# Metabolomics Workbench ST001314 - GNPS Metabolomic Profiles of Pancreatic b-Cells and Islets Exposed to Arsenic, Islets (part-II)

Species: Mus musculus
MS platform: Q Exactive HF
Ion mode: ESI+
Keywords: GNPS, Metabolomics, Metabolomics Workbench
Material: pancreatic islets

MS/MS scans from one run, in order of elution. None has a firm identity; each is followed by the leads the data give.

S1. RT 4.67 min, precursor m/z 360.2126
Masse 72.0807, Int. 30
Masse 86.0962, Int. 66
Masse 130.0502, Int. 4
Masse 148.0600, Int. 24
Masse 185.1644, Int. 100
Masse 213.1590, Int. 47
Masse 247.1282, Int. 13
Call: Tentatively Ile-Val-Glu, CCC(C)C(N)C(=O)NC(C(=O)NC(CCC(=O)O)C(=O)O)C(C)C or a related isomer (C16H29N3O6, [M+H]+). Confidence 0.51.
Fragment ions: 72.0807 C4H10N+ | 86.0962 C5H12N+ | 130.0502 C5H8NO3+ | 148.0600 C5H10NO4+ | 185.1644 C10H21N2O+ (loss of C6H9NO5) | 213.1590 C11H21N2O2+ (loss of C5H9NO4) | 247.1282 C10H19N2O5+ (loss of C6H11NO)
Chance of each structure for C16H29N3O6 [M+H]+: 18% Leu-Val-Glu, CC(C)CC(N)C(=O)NC(C(=O)NC(CCC(=O)O)C(=O)O)C(C)C | 9% Ile-Val-Glu, CCC(C)C(N)C(=O)NC(C(=O)NC(CCC(=O)O)C(=O)O)C(C)C | 4% Val-Leu-Glu, CC(C)CC(NC(=O)C(N)C(C)C)C(=O)NC(CCC(=O)O)C(=O)O | 69% something else

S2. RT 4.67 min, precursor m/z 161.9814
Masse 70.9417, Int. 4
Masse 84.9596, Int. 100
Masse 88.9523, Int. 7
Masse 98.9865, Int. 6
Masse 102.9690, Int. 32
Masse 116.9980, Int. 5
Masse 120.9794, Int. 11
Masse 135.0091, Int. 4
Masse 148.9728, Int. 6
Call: Reads as inorganic or metal-containing ion. Confidence 0.80.

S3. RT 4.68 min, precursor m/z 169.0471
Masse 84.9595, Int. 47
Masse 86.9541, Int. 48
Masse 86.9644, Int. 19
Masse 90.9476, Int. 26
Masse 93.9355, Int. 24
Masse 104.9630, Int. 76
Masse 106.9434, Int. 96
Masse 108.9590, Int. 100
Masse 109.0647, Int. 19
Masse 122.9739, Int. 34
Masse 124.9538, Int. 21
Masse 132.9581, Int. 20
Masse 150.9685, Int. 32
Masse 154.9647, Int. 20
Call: Reads as inorganic or metal-containing ion. Confidence 0.80.

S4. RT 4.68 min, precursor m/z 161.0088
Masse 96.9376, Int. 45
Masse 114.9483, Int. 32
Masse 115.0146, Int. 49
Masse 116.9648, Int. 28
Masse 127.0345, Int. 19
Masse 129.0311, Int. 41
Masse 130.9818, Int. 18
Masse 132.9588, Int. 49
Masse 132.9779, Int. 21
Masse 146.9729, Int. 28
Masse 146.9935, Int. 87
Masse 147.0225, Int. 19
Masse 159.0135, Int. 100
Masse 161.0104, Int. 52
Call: Neutral losses: C2H4 to 132.9779. Formula: undetermined. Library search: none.

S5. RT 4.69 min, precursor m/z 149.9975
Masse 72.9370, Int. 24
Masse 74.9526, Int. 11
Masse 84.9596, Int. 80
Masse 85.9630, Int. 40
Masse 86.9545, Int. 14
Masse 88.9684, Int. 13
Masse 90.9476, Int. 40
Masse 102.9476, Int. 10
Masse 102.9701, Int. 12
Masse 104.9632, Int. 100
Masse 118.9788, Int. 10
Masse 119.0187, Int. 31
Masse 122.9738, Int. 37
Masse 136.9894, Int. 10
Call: Reads as inorganic or metal-containing ion. Confidence 0.80.

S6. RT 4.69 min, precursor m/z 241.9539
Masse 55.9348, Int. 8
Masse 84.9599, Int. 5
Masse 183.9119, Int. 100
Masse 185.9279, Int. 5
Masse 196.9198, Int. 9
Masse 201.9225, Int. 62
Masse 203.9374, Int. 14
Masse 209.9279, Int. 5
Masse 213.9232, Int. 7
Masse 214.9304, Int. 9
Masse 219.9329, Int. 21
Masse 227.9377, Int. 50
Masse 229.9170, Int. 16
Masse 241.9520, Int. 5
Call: Reads as inorganic or metal-containing ion. Confidence 0.80.

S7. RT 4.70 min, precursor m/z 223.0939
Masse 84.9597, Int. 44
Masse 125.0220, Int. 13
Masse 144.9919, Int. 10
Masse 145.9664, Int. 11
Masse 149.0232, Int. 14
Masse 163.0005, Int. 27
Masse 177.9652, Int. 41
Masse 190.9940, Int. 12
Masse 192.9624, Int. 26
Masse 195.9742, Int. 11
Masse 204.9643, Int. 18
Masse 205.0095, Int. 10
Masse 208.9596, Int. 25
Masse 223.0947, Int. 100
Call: Tentative composition C10H16NaO4+. This ion alone may not settle the call. Some main peaks are unassigned, so the spectrum may be mixed.

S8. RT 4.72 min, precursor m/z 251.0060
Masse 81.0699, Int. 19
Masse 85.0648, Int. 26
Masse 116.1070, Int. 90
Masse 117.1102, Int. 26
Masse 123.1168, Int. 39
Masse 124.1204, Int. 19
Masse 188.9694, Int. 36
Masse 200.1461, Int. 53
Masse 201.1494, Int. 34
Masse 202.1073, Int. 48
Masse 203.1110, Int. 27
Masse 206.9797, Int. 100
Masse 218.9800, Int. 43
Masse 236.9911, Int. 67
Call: Reads as inorganic or metal-containing ion. A better scan would help confirm this. Confidence 0.78.

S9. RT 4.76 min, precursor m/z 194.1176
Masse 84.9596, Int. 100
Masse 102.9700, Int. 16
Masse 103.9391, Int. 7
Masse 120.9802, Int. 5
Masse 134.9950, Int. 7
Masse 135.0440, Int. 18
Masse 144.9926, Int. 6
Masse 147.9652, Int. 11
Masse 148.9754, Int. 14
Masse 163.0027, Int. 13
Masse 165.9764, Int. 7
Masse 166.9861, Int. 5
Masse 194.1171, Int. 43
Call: Tentative composition C11H16NO2+. This spectrum alone may not be enough to confirm it. Some main peaks are unassigned, so the spectrum may be mixed.

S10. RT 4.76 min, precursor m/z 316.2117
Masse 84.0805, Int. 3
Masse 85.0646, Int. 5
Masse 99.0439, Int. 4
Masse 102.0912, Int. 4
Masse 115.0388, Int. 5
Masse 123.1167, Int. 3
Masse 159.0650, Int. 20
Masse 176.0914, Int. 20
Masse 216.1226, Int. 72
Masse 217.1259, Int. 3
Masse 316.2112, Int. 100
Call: [M+H]+ of C16H29NO5; best candidate, uncertain: COC(=O)CCC(=O)OCCN1C(C)(C)CC(O)CC1(C)C. Confidence 0.66.
Fragment ions: 84.0805 C5H10N+ | 85.0646 C5H9O+ | 99.0439 C5H7O2+ | 102.0912 C5H12NO+ | 115.0388 C5H7O3+ | 123.1167 C9H15+ (loss of C7H15NO5) | 159.0650 C7H11O4+ (loss of C9H19NO) | 176.0914 C7H14NO4+ (loss of C9H16O) | 216.1226 C10H18NO4+ (loss of C6H12O) | 316.2112 precursor
Chance of each structure for C16H29NO5 [M+H]+: 66% COC(=O)CCC(=O)OCCN1C(C)(C)CC(O)CC1(C)C | 6% C=C(CC(=O)OC)OOCCN1C(C)(C)CC(O)CC1(C)C | 3% COC(=O)CCC(=O)OCCN1C(C)(C)CCC(O)C1(C)C | 25% something else

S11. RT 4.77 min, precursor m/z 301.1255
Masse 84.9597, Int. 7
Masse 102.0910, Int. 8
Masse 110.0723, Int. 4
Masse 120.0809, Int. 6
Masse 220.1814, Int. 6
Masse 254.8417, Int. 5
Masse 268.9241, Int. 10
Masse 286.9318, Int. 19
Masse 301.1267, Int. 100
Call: Formula: undetermined. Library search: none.

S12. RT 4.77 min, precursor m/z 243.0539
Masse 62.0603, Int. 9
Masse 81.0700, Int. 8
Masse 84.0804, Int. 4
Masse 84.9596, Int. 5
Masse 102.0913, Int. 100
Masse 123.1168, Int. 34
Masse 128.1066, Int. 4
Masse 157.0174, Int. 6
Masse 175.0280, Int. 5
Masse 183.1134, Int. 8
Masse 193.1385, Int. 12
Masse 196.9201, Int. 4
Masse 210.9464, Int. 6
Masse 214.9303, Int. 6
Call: Formula: undetermined. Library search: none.

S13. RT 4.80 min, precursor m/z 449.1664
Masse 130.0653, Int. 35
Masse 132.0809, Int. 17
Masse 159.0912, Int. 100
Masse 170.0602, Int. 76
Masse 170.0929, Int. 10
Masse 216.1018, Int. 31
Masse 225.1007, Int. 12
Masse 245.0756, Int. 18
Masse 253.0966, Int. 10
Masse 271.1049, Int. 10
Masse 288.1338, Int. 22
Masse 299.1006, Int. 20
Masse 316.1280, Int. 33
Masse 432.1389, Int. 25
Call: Likely NC(Cc1c[nH]c2ccccc12)C(=O)NC(CCC(=O)O)C(=O)NC(CC(=O)O)C(=O)O or a close isomer (C20H24N4O8, [M+H]+). Class: Polypeptides. Confidence 0.73.
Fragment ions: 130.0653 C9H8N+ | 132.0809 C9H10N+ | 159.0912 C10H11N2+ | 170.0602 C11H8NO+ | 170.0929 C7H12N3O2+ | 216.1018 C13H14NO2+ | 253.0966 C15H13N2O2+ (loss of C5H12N2O6) | 271.1049 C12H17NO6+• | 288.1338 C15H18N3O3+ (loss of C5H7NO5) | 299.1006 C13H17NO7+• | 316.1280 C16H18N3O4+ (loss of C4H7NO4) | 432.1389 C20H22N3O8+ (loss of NH3)
Chance of each structure for C20H24N4O8 [M+H]+: 73% NC(Cc1c[nH]c2ccccc12)C(=O)NC(CCC(=O)O)C(=O)NC(CC(=O)O)C(=O)O | 27% something else

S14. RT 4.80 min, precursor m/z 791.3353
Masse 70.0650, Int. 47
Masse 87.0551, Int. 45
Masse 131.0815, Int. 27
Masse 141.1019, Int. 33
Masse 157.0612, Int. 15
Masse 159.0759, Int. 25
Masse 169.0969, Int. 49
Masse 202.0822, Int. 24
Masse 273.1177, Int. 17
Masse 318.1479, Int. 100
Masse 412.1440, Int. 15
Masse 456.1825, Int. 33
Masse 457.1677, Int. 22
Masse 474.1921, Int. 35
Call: Formula: undetermined. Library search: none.

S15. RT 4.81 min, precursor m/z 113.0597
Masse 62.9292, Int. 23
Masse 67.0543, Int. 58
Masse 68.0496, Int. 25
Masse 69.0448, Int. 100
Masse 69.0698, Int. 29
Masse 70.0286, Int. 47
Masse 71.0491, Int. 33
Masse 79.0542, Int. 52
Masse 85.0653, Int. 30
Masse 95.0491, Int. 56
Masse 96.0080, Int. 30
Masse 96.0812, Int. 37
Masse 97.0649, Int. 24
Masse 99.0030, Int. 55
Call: Neutral losses: H2O to 95.0491, CO to 85.0653, C2H2O to 71.0491, CH2O2 to 67.0543. Formula: undetermined. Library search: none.
